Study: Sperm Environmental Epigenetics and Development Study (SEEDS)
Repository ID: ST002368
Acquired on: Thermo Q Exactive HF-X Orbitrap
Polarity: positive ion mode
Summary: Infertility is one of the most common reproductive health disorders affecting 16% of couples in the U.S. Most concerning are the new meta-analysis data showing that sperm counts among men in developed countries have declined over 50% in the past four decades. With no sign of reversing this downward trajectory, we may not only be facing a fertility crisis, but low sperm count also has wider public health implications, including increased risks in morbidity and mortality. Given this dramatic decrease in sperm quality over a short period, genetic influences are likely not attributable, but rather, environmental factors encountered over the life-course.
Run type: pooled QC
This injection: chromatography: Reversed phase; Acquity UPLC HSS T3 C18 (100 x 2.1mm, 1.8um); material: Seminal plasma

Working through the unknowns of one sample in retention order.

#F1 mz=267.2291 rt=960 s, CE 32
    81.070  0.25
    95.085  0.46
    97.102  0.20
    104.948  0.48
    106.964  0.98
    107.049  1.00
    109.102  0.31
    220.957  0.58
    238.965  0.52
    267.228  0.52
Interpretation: No formula scored well. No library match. The spectrum may be mixed.

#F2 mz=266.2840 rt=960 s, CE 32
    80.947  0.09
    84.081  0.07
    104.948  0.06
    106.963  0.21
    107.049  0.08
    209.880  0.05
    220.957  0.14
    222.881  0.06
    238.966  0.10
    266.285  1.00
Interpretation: Tentative composition C18H36N+. Possibly formed in the source. The spectrum may be mixed.

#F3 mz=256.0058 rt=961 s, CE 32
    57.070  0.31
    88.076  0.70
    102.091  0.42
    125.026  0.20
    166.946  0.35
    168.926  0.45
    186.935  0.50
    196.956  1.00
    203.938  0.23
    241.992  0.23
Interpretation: No formula scored well. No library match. The spectrum may be mixed.

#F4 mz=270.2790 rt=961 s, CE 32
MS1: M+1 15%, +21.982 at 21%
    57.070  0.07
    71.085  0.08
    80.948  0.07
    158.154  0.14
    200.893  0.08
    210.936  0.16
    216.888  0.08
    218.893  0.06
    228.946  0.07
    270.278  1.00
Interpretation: Tentative composition C17H36NO+.

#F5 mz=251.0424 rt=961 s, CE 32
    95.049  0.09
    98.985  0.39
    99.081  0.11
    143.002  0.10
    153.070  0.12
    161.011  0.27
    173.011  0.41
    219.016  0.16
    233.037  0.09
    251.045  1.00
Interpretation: Reads as metal adduct ion. Confidence 0.53. The spectrum may be mixed.

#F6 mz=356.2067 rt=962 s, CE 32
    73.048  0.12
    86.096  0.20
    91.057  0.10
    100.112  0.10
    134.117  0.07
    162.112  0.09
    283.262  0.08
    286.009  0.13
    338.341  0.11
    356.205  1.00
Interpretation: Fragments with one fitting formula: 162.112 C7H16NO3+, 100.112 C6H14N+, 86.096 C5H12N+. Possible markers: 86.096 (leucine or isoleucine immonium). No formula scored well. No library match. The spectrum may be mixed.

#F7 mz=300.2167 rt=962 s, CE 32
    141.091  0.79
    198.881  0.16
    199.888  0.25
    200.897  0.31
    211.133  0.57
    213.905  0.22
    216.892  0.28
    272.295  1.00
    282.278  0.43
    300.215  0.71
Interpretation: Tentative composition C16H30NO4+. This spectrum alone may not be enough to confirm it. The spectrum may be mixed.

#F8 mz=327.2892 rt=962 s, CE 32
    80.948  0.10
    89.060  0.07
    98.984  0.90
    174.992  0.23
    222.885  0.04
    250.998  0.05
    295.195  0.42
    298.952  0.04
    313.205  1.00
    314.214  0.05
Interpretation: Tentative composition C20H39O3+. This spectrum alone may not be enough to confirm it. Some main peaks are unassigned, so the spectrum may be mixed. The spectrum may be mixed.

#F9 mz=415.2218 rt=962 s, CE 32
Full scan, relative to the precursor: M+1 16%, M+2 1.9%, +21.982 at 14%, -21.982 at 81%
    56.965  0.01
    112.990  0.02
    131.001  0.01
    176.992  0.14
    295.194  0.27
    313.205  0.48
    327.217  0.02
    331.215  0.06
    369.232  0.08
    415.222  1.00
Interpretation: Tentative composition C19H37NaO6P+. A better scan would help confirm this.

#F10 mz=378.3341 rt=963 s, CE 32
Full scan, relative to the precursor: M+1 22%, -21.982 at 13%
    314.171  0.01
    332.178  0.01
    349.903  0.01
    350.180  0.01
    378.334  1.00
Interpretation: Tentative composition C22H45NNaO2+. This ion alone may not settle the call.

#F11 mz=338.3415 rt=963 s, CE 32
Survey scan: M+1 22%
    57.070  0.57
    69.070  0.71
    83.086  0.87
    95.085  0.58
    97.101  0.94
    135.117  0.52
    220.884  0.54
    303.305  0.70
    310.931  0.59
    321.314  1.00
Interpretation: Ion formula C22H44NO+; adduct and structure open. Confidence 1.00.
Fragment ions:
  303.305 C22H39+ loss of H2O + NH3
  135.117 C10H15+
  97.101 C7H13+
  95.085 C7H11+
  83.086 C6H11+
  69.070 C5H9+
  57.070 C4H9+

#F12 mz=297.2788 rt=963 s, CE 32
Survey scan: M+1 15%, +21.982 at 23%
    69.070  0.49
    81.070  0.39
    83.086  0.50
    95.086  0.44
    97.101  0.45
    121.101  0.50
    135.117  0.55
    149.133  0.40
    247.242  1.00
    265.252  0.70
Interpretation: Ion C19H37O2+, likely [M+H]+ of C19H36O2; structure open. Likely class: Fatty Acyls. Confidence 0.82.
Fragment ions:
  265.252 C18H33O+ loss of CH4O
  247.242 C18H31+ loss of CH6O2
  149.133 C11H17+
  135.117 C10H15+
  121.101 C9H13+
  97.101 C7H13+
  95.086 C7H11+
  83.086 C6H11+
  81.070 C6H9+
  69.070 C5H9+

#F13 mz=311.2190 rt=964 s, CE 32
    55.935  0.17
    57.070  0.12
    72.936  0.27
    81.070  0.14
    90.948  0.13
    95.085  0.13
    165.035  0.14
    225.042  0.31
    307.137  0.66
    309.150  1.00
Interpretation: Fragments with one fitting formula: 95.085 C7H11+, 81.070 C6H9+, 57.070 C4H9+. No formula scored well. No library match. The spectrum may be mixed.

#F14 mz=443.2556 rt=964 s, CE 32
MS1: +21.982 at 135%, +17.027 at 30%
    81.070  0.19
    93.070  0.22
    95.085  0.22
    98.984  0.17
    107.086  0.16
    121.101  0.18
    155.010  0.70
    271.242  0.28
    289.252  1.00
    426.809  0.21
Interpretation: Fragments with one fitting formula: 121.101 C9H13+, 107.086 C8H11+, 95.085 C7H11+, 93.070 C7H9+, 81.070 C6H9+. No formula scored well. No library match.

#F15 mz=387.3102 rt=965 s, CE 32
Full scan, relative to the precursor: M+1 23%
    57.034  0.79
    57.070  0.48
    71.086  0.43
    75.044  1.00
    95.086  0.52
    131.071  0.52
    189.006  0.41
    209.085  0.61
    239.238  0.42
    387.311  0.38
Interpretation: Tentative composition C22H43O5+. Confidence 0.68.
Fragment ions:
  387.311 C22H43O5+ precursor
  239.238 C16H31O+
  131.071 C6H11O3+
  95.086 C7H11+
  75.044 C3H7O2+
  71.086 C5H11+
  57.070 C4H9+
  57.034 C3H5O+

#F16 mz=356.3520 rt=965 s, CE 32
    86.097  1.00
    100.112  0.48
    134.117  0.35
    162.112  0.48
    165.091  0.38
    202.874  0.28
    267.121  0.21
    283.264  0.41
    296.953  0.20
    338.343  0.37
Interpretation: Tentative composition C22H46NO2+. Confidence 0.76. The spectrum may be mixed.
Fragment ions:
  338.343 C22H44NO+ loss of H2O
  283.264 C18H35O2+ loss of C4H11N
  134.117 C6H16NO2+
  100.112 C6H14N+
  86.097 C5H12N+

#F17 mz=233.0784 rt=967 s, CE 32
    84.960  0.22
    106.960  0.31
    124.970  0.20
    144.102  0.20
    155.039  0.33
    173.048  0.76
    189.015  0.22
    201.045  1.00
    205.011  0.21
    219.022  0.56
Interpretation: Fragments with one fitting formula: 144.102 C7H14NO2+. No formula scored well. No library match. The spectrum may be mixed.

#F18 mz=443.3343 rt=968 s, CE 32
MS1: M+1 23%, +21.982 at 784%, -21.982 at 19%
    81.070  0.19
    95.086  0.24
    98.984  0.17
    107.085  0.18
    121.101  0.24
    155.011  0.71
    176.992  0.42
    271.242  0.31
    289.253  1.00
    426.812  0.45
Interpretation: Fragments with one fitting formula: 121.101 C9H13+, 107.085 C8H11+, 95.086 C7H11+, 81.070 C6H9+. No formula scored well. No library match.

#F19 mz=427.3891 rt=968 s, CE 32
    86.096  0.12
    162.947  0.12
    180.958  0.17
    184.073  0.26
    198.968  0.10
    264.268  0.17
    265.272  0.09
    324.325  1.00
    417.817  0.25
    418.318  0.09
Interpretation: Tentative composition C25H51N2O3+. Confidence 0.75. The spectrum may be mixed.
Possible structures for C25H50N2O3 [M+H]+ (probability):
  carboxymethyl-dimethyl-[3-(octadecanoylamino)propyl]azanium, CCCCCCCCCCCCCCCCCC(=O)NCCC[N+](C)(C)CC(=O)[O-] 0.35
  not listed 0.65
Fragment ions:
  324.325 C21H42NO+
  264.268 C18H34N+
  86.096 C5H12N+

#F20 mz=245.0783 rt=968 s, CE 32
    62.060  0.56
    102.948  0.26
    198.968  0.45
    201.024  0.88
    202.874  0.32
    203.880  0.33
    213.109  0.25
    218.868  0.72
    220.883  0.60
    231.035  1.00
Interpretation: Fragments with one fitting formula: 62.060 C2H8NO+. No formula scored well. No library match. The spectrum may be mixed.

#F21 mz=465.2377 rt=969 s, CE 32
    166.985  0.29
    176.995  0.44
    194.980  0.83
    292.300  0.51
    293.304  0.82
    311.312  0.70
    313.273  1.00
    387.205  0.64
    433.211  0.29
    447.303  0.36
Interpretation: No formula scored well. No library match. The spectrum may be mixed.

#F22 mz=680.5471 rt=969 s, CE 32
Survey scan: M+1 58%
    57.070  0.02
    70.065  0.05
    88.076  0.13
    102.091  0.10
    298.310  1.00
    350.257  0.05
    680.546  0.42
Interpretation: Ranked ion formulas (unconfirmed): C40H74NO7+ (score 0.75, explains 87%). If right, neutral C40H73NO7, [M+H]+. Assuming C40H74NO7+: assigned ions: 298.310 C19H40NO+, 102.091 C5H12NO+, 88.076 C4H10NO+, 70.065 C4H8N+. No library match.

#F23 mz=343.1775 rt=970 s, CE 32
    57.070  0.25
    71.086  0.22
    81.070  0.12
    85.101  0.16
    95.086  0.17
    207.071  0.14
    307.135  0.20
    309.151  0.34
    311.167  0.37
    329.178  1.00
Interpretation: Fragments with one fitting formula: 95.086 C7H11+, 85.101 C6H13+, 81.070 C6H9+, 71.086 C5H11+, 57.070 C4H9+. No formula scored well. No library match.

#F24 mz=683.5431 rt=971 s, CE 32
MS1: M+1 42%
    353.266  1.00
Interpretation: Tentative composition C38H76NaO8+. A better scan would help confirm this. Confidence 0.80.
Fragment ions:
  353.266 C19H38NaO4+

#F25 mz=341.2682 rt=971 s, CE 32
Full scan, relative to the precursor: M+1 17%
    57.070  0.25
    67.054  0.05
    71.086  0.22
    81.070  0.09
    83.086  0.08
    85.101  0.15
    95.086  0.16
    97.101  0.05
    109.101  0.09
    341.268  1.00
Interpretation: Tentative composition C20H37O4+. This spectrum alone may not be enough to confirm it. Confidence 0.67.
Fragment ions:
  341.268 C20H37O4+ precursor
  109.101 C8H13+
  97.101 C7H13+
  95.086 C7H11+
  85.101 C6H13+
  83.086 C6H11+
  81.070 C6H9+
  71.086 C5H11+
  67.054 C5H7+
  57.070 C4H9+

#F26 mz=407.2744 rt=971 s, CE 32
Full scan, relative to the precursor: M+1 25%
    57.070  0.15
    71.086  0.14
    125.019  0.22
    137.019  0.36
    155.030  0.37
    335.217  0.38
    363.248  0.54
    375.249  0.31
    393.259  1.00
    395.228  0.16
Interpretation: Losses from the precursor: CH4O to 375.249. Fragments with one fitting formula: 71.086 C5H11+, 57.070 C4H9+. Ranked ion formulas (unconfirmed): C19H39N2O7+ (score 0.16, explains 88%). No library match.

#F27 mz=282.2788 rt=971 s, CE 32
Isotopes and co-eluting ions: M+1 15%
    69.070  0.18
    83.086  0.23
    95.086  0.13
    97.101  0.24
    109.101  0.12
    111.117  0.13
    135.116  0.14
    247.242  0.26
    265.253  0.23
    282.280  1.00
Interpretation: A weak lead: FA 18:1 amide, C18H35NO, [M+H]+. Confidence 0.51.
Fragment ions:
  282.280 C18H36NO+ precursor
  265.253 C18H33O+ loss of NH3
  247.242 C18H31+ loss of H2O + NH3
  135.116 C10H15+
  111.117 C8H15+
  109.101 C8H13+
  97.101 C7H13+
  95.086 C7H11+
  83.086 C6H11+
  69.070 C5H9+

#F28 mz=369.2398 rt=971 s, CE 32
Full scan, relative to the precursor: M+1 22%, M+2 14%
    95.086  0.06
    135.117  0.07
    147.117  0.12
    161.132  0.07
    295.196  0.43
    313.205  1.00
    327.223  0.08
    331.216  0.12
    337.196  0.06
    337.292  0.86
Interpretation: Ion formula C22H34NaO3+; adduct and structure open. A better scan would help confirm this. Some main peaks are unassigned, so the spectrum may be mixed.

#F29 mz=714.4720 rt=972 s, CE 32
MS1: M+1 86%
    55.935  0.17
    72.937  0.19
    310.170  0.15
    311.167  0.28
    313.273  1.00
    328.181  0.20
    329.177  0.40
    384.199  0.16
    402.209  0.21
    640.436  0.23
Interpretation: No formula scored well. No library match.

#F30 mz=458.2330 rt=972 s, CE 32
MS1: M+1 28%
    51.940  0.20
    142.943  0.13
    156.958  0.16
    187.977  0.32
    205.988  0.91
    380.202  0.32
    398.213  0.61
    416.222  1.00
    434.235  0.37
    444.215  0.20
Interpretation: Losses from the precursor: C2H2O to 416.222, C2H4O2 to 398.213. No formula scored well. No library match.

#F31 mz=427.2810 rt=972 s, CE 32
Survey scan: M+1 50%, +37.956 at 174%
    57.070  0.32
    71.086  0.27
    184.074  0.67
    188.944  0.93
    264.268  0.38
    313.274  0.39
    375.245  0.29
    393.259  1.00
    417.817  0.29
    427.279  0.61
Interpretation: Fragments with one fitting formula: 71.086 C5H11+, 57.070 C4H9+. No formula scored well. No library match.

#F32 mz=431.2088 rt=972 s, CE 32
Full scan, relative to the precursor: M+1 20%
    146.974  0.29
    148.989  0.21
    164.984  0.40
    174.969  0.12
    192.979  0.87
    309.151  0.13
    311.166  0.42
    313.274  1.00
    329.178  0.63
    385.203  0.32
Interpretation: Losses from the precursor: CH2O2 to 385.203. Ranked ion formulas (unconfirmed): C19H38NaO5P2+ (score 0.09, explains 93%). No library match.

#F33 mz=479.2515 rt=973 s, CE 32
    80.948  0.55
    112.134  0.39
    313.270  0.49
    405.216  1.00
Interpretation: Tentative composition C26H36N2NaO5+.

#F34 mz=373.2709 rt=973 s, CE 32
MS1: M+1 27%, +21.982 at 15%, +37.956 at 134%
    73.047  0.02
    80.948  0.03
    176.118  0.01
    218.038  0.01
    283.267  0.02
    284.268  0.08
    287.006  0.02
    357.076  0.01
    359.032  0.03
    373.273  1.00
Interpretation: Reads as siloxane background ion. Confidence 0.95.
